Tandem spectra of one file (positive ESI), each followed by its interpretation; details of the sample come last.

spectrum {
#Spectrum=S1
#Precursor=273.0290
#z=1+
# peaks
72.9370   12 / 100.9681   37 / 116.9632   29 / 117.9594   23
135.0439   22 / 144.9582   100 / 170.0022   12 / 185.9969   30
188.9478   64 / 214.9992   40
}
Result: Unknown. Eluted at 271 s.

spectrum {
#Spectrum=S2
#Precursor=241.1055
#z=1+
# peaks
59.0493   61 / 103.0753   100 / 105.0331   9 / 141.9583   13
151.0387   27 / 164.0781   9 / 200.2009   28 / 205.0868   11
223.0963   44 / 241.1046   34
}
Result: Small ions: 103.0753 C5H11O2+, 59.0493 C3H7O+. Eluted at 272 s.

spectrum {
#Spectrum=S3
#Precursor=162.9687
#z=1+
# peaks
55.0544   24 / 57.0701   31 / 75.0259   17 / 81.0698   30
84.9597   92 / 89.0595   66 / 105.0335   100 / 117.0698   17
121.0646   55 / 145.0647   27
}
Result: No annotation. Eluted at 273 s.

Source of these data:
Organisms in the study include: Bacteria, Fungi
Instrument: Q Exactive Plus
Extract: 50% methanol soak
Material: wood shavings extract
Method: reverse phase LC-MS/MS, Q Exactive Plus
Title: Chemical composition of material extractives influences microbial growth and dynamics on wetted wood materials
